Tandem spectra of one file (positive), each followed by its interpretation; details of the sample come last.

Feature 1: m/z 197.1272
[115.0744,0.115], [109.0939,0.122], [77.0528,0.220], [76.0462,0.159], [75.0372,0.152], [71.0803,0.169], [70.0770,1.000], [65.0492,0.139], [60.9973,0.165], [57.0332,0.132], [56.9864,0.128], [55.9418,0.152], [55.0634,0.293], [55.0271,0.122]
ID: Ion formula probably C10H17N2O2+. This scan alone may not settle the call. Much of the strong signal is not assigned to this ion. Eluted at 1.0 min.

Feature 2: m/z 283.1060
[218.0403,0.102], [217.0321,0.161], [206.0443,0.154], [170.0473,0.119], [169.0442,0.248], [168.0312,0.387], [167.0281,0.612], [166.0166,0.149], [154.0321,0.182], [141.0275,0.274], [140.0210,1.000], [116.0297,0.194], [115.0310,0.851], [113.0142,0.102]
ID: The ion is C16H15N2O3+. This scan alone may not settle the call. Much of the strong signal is not assigned to this ion. Eluted at 1.1 min.

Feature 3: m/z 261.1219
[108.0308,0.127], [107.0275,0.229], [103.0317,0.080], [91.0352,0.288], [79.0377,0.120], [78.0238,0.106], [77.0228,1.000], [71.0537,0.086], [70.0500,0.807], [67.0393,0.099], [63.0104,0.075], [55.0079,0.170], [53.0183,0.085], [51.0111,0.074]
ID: The ion is C14H17N2O3+. This scan alone may not settle the call. Eluted at 1.0 min.

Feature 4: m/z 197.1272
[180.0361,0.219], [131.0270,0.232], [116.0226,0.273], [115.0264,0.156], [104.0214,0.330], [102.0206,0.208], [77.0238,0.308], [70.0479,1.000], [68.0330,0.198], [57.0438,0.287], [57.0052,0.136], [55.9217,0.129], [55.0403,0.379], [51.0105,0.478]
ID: Ion formula probably C10H17N2O2+. This scan alone may not settle the call. Much of the strong signal is not assigned to this ion. Eluted at 1.0 min.

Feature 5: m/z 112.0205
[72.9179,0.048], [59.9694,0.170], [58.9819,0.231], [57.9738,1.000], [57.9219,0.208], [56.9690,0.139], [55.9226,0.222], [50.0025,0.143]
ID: Reads as inorganic or metal-containing ion. (p = 0.80). Eluted at 0.9 min.

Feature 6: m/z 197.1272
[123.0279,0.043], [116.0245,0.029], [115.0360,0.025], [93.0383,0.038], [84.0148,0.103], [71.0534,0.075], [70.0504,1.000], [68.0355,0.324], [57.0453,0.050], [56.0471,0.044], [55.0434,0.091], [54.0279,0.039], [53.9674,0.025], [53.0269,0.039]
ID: Ion formula probably C10H17N2O2+. This scan alone may not settle the call. Much of the strong signal is not assigned to this ion. Eluted at 1.0 min.

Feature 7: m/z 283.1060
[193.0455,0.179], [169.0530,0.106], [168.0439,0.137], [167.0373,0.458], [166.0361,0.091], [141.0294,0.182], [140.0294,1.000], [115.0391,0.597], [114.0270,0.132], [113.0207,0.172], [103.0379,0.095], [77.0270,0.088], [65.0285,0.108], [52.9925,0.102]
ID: The ion is C16H15N2O3+. This scan alone may not settle the call. Much of the strong signal is not assigned to this ion. Eluted at 1.1 min.

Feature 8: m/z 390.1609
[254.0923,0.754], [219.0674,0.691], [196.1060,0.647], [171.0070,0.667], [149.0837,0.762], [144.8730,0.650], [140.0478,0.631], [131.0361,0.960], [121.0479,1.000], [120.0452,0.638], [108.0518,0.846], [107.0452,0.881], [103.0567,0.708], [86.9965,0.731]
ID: Ion formula probably C17H25N3NaO6+. This ion alone may not settle the call. (p = 0.62). Eluted at 1.1 min.
Peak assignments: 254.0923 C14H12N3O2+; 120.0452 C7H6NO+; 108.0518 C3H7N3Na+; 86.9965 C3N2Na+

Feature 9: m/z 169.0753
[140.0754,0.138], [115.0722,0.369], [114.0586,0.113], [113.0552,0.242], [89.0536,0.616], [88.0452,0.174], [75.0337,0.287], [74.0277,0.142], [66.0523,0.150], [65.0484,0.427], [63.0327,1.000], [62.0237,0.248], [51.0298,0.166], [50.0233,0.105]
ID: The ion is C11H9N2+. This scan alone may not settle the call. Much of the strong signal is not assigned to this ion. Eluted at 1.1 min.

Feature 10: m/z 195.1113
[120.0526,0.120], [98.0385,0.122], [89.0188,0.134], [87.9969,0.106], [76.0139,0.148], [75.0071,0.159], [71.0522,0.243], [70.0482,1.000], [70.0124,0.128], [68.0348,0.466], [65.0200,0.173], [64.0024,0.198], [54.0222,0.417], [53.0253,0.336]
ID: Ion formula probably C10H15N2O2+. This scan alone may not settle the call. Much of the strong signal is not assigned to this ion. Eluted at 0.9 min.

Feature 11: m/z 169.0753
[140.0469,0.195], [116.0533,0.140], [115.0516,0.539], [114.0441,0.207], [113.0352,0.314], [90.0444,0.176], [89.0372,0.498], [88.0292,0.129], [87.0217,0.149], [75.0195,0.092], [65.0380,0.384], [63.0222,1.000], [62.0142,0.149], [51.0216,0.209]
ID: [M+H]+ of C11H8N2; best candidate, uncertain: Norharman, c1ccc2c(c1)[nH]c1cnccc12. (p = 0.53). Eluted at 1.1 min.
Peak assignments: 89.0372 C7H5+; 65.0380 C5H5+; 63.0222 C5H3+; 51.0216 C4H3+
Ranked candidates for C11H8N2 [M+H]+: 53% Norharman, c1ccc2c(c1)[nH]c1cnccc12; 4% C1=Cc2c[nH]c3cccc(c23)C=N1; 43% something else

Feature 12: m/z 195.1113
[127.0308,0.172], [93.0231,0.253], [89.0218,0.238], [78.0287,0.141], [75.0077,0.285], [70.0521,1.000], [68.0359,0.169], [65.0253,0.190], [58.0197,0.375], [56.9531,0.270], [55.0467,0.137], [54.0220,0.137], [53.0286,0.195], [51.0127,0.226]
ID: Ion formula probably C10H15N2O2+. This scan alone may not settle the call. Much of the strong signal is not assigned to this ion. Eluted at 0.9 min.

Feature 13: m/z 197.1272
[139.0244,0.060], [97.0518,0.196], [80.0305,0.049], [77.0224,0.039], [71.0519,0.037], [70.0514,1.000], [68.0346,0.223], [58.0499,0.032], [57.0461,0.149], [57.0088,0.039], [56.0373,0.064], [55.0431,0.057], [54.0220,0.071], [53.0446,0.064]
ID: Ion formula probably C10H17N2O2+. Class: Carboxylic acids and derivatives. This scan alone may not settle the call. (p = 0.83). Eluted at 1.1 min.
Peak assignments: 57.0461 C2H5N2+
Ranked candidates for C10H16N2O2 [M+H]+: 12% 2-(pyrrolidine-1-carbonyl)pyrrolidine-1-carbaldehyde, O=CN1CCCC1C(=O)N1CCCC1; 88% something else

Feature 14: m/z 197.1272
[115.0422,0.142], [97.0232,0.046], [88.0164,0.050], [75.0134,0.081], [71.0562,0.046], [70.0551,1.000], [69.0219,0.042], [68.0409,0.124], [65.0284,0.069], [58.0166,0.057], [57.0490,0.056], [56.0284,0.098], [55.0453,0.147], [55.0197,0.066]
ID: Ion formula probably C10H17N2O2+. This scan alone may not settle the call. Much of the strong signal is not assigned to this ion. Eluted at 1.1 min.

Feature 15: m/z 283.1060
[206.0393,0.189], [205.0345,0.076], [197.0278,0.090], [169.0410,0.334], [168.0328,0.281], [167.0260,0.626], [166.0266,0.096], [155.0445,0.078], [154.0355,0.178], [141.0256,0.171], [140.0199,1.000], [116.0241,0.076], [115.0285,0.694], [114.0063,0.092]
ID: Ion C16H15N2O3+, likely [M+H]+ of C16H14N2O3; structure open. Class: Harmala alkaloids. This scan alone may not settle the call. (p = 0.90). Eluted at 1.0 min.
Peak assignments: 155.0445 C6H7N2O3+

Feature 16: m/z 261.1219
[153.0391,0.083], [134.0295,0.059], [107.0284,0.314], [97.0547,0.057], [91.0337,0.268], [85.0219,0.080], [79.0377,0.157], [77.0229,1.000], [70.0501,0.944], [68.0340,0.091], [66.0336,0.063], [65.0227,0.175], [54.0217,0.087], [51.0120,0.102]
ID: The ion is C14H17N2O3+. This scan alone may not settle the call. Eluted at 1.0 min.

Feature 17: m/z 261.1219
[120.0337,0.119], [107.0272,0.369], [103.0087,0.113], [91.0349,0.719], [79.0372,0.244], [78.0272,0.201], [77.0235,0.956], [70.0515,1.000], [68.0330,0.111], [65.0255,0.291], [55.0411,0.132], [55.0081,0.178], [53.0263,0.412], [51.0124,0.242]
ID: The ion is C14H17N2O3+. This scan alone may not settle the call. (p = 0.98). Eluted at 1.1 min.
Peak assignments: 79.0372 C2H7O3+; 77.0235 C2H5O3+

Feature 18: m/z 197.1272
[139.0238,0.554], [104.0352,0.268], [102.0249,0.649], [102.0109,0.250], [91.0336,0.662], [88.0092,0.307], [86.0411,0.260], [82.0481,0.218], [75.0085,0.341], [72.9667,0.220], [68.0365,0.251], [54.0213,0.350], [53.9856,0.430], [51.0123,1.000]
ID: Ion formula probably C10H17N2O2+. This ion alone may not settle the call. Much of the strong signal is not assigned to this ion. Eluted at 0.9 min.

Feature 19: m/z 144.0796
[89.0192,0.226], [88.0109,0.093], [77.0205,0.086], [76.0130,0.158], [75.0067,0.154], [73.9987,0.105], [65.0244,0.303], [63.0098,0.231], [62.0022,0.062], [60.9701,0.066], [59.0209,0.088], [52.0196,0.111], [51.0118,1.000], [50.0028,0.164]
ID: The ion is C10H10N+. This scan alone may not settle the call. Eluted at 0.9 min.

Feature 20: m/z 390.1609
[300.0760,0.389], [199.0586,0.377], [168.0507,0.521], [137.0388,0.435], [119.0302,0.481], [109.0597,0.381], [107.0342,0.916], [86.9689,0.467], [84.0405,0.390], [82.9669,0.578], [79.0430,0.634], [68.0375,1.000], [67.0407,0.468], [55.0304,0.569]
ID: Ion formula probably C17H25N3NaO6+. This ion alone may not settle the call. (p = 0.71). Eluted at 1.1 min.
Peak assignments: 168.0507 C4H10NO6+; 109.0597 C2H9N2O3+; 107.0342 C3H7O4+; 86.9689 NaO4+; 84.0405 C2H7NNaO+; 55.0304 C2H3N2+

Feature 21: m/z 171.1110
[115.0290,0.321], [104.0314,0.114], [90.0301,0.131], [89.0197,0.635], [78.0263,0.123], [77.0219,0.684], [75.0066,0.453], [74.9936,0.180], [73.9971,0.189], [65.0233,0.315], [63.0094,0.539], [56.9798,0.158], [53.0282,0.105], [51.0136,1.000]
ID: Ion formula probably C8H15N2O2+. This scan alone may not settle the call. Much of the strong signal is not assigned to this ion. Eluted at 1.0 min.

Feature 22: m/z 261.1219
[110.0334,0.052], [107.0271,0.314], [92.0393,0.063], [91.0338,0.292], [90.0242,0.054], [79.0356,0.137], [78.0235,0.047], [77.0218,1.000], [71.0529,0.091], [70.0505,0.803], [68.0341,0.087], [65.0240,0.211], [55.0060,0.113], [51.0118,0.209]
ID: The ion is C14H17N2O3+. This scan alone may not settle the call. Eluted at 1.0 min.

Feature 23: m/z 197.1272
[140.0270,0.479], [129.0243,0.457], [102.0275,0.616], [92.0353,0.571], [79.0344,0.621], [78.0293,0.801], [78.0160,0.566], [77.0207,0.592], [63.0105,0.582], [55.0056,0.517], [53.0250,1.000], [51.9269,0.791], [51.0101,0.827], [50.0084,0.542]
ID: The ion is C10H17N2O2+. This scan alone may not settle the call. Much of the strong signal is not assigned to this ion. Eluted at 0.9 min.

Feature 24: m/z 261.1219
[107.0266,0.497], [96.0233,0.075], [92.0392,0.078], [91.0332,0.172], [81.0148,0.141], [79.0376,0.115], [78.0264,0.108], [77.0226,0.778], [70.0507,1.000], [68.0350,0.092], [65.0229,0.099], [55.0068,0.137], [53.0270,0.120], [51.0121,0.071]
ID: The ion is C14H17N2O3+. This scan alone may not settle the call. Eluted at 1.0 min.

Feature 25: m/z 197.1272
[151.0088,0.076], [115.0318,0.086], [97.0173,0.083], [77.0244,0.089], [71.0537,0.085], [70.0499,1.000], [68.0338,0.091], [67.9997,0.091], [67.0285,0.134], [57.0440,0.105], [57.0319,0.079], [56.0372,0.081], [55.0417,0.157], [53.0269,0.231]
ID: Ion formula probably C10H17N2O2+. This scan alone may not settle the call. Much of the strong signal is not assigned to this ion. Eluted at 1.0 min.

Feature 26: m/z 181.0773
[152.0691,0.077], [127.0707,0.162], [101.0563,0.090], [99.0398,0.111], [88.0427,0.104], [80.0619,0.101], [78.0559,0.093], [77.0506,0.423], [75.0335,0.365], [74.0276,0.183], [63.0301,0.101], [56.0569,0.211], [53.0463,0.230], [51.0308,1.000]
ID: The ion is C12H9N2+. This scan alone may not settle the call. Much of the strong signal is not assigned to this ion. Eluted at 1.1 min.

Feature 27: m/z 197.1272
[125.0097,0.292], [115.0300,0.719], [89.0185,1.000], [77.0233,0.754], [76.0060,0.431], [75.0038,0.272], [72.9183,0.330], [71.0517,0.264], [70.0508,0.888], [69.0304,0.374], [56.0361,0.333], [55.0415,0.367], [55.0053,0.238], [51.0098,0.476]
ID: Ion formula probably C10H17N2O2+. This scan alone may not settle the call. Much of the strong signal is not assigned to this ion. Eluted at 1.0 min.

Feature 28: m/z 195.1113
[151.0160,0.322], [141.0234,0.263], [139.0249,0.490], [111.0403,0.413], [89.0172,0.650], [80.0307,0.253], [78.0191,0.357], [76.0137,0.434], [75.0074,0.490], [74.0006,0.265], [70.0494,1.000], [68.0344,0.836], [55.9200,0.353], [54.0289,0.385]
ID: Ion formula probably C10H15N2O2+. This scan alone may not settle the call. Much of the strong signal is not assigned to this ion. Eluted at 1.0 min.

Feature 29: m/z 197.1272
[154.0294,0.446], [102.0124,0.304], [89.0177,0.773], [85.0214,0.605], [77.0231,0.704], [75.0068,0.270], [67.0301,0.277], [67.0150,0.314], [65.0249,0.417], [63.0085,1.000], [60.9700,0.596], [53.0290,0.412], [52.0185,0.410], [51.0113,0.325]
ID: Ion formula probably C10H17N2O2+. This ion alone may not settle the call. Much of the strong signal is not assigned to this ion. Eluted at 0.9 min.

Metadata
Species: Antarctic bacteria
Mass spectrometer: Agilent QTOF
Treatment: lipopolysaccharide (LPS)
Medium: M2
Title: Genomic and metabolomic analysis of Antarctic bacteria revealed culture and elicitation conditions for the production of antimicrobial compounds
Tags: Metabolome, Antarctic, Bacteria
